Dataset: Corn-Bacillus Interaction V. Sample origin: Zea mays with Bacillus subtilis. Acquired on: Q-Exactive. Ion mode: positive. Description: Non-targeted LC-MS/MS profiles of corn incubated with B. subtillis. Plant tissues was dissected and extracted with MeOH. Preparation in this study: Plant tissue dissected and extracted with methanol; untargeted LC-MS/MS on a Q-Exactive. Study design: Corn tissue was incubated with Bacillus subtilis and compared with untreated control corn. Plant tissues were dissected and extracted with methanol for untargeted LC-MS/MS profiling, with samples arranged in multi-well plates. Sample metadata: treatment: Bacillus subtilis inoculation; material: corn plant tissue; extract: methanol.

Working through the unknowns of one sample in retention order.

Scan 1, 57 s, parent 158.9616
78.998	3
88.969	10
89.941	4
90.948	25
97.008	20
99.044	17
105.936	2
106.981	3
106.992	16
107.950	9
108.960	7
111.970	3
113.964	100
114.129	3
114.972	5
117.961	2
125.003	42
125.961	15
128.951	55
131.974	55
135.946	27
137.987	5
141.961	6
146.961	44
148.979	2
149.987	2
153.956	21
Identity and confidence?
Likely inorganic or metal-containing ion.

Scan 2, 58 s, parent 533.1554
84.045	6	C4H6NO+
85.040	6	C3H5N2O+
130.051	22
131.047	7
138.056	7
140.070	24	C5H8N4O+•
162.025	6
163.040	5
166.051	16
170.029	8	C3H8NO7+
177.033	92
179.050	7
196.043	100	C9H10NO2S+
197.047	6
198.022	41	C8H8NO3S+
210.025	32	C5H8NO8+
215.025	6
231.045	9
233.063	10
251.052	33
252.035	8	C7H10NO9+
287.055	69
299.073	27
354.080	11
426.105	9
468.179	6
What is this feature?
Likely formula C20H28N4O11S ([M+H]+, ion C20H29N4O11S+). Class: Carboxylic acids and derivatives.

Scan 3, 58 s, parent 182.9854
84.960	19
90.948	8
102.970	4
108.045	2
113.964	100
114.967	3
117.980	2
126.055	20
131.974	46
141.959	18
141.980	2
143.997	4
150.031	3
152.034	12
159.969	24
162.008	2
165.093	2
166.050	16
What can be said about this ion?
Likely inorganic or metal-containing ion.

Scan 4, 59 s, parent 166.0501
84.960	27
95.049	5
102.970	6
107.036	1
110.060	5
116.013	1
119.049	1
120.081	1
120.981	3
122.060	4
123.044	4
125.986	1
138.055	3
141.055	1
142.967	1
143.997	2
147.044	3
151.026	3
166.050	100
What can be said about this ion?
Reads as calcium adduct ion (CaC2H12N3O3+).

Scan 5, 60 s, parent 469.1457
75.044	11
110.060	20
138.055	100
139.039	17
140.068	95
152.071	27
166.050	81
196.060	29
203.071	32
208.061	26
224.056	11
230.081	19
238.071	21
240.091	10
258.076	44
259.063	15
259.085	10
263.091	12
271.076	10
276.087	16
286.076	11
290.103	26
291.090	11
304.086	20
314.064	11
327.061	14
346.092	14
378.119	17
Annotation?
By mass alone: 152.071 C8H10NO2+, 139.039 C7H7O3+, 138.055 C7H8NO2+, 110.060 C6H8NO+, 75.044 C3H7O2+.

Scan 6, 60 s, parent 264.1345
84.961	11
97.076	15	C5H9N2+
98.976	14
99.092	100	C5H11N2+
100.040	5	C4H6NO2+
108.045	5
110.061	8
116.987	12
125.071	37	C6H9N2O+
134.061	9
134.998	4
138.056	7	C7H8NO2+
140.071	34	C7H10NO2+
144.982	12
158.997	15
162.992	15
166.050	59	C8H8NO3+ (C5H10N2 lost)
177.009	11
177.057	4
178.050	61	C9H8NO3+ (C4H10N2 lost)
179.055	4
195.078	4
202.089	4
221.094	4
222.163	8
230.084	4
247.108	14	C13H15N2O3+ (NH3 lost)
264.135	31	precursor
What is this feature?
Likely formula C13H17N3O3 ([M+H]+, ion C13H18N3O3+).

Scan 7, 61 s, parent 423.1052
110.061	11
138.057	28
139.041	36
140.072	5
147.045	18
163.039	50	C9H7O3+
166.050	100	C8H8NO3+
175.077	6
203.074	25	C15H9N+•
220.099	9
248.094	6
258.079	9
261.060	6	C10H13O8+
276.306	5
What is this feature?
Ion formula probably C18H19N2O10+. This ion alone may not settle the call.

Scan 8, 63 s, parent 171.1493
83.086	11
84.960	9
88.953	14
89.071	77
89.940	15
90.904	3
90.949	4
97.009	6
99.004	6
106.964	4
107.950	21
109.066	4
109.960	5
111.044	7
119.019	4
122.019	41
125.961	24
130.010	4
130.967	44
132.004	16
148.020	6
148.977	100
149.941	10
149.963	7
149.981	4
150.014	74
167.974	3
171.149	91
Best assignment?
Ion formula probably C9H19N2O+. This scan alone may not settle the call. Much of the strong signal is not assigned to this ion.

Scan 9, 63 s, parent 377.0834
85.029	2
145.030	2
147.044	25	C9H7O2+
152.036	6
163.039	45	C9H7O3+
164.044	4
169.028	10
179.034	6	C9H7O4+
180.029	100
181.033	10
185.021	29	C9H6NaO3+
186.027	5
197.042	13	C7H10NaO5+
198.040	13
199.062	4
215.021	2
215.053	63	C7H12NaO6+
216.059	2
233.027	38	C6H10NaO8+
249.061	9	C9H13O8+
359.075	11	C16H16NaO8+ (H2O lost)
377.084	90	precursor
Identity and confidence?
Ion formula probably C16H18NaO9+.

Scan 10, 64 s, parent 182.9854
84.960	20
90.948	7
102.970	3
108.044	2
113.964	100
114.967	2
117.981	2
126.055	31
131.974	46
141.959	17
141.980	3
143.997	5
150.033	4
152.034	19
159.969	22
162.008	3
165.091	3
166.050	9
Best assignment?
Likely inorganic or metal-containing ion.

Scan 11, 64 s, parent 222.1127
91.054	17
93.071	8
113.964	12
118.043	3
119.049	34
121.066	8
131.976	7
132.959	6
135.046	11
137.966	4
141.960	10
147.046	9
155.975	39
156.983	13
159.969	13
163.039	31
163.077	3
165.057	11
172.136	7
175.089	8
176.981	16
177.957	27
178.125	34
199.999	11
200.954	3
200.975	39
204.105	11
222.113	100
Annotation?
Ion formula C12H16NO3+; adduct and structure open.

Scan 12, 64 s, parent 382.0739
85.049	5
110.061	8
113.021	6	C3H6NaO3+
114.892	5
127.039	6	C6H7O3+
138.057	39
139.059	6
140.069	48	C5H11NNaO2+
152.892	6
163.041	37
166.052	10
185.045	26	C8H9O5+
231.051	9	C9H11O7+
263.093	7
382.074	100	precursor
Identity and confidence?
Likely formula C14H17NO10 ([M+Na]+, ion C14H17NNaO10+). This ion alone may not settle the call.

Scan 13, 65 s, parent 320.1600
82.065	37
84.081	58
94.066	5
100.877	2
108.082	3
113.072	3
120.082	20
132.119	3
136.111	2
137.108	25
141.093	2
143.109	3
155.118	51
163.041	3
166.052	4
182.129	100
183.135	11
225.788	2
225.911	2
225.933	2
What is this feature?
Tentative formulas, best first: C16H22N3O4+, score 0.61. Assuming C16H22N3O4+: peaks explained: 182.129 C9H16N3O+, 155.118 C8H15N2O+, 137.108 C8H13N2+, 94.066 C6H8N+, 84.081 C5H10N+, 82.065 C5H8N+.

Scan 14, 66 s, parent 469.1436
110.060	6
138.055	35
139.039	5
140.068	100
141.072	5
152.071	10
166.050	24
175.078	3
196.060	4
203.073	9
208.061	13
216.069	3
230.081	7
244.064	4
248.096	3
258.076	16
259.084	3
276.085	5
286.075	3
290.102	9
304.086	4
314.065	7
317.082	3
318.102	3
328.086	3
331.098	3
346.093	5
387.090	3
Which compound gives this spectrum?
By mass alone: 139.039 C7H7O3+, 110.060 C6H8NO+.

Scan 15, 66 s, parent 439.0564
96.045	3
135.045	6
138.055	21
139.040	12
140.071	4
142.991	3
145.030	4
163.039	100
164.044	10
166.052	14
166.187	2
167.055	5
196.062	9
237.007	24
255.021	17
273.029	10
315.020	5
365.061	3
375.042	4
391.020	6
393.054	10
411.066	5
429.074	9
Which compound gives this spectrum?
Reads as calcium adduct ion (CaC17H19O11+).

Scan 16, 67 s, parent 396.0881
138.056	5
147.007	7
163.041	7
166.052	4
175.078	3
185.044	13	C8H9O5+
234.020	4
234.041	17	C11H8NO5+
328.933	4
396.090	100	precursor
Best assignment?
Likely formula C15H19NO10 ([M+Na]+, ion C15H19NNaO10+). This scan alone may not settle the call.
Structure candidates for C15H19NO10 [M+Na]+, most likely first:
- 18% DIMBOA + O-Hex, COc1ccc2c(c1)OC(OC1OC(CO)C(O)C(O)C1O)C(=O)N2O
- 7% COC(=O)CC(C=CC(=O)O)=C(C#N)OC1OC(CO)C(O)C(O)C1O
- 75% none of these

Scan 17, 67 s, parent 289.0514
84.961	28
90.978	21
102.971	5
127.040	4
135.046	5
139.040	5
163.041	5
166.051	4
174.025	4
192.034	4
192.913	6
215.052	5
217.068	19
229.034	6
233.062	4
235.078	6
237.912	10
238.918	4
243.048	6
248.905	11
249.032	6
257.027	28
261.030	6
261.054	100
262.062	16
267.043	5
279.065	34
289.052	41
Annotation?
Reads as iron adduct ion (FeC14H17O3+). This scan alone may not settle the call.

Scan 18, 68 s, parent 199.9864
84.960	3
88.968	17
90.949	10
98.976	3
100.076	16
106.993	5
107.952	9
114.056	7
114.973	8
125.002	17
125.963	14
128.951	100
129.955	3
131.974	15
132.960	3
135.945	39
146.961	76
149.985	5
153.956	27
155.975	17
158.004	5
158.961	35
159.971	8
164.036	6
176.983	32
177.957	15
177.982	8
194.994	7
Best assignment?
Likely inorganic or metal-containing ion.

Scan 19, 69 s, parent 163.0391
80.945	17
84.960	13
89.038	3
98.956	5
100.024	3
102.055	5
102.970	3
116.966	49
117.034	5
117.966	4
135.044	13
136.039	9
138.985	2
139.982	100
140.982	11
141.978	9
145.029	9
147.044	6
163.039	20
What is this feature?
Ion formula probably C9H7O3+. Much of the strong signal is not assigned to this ion.
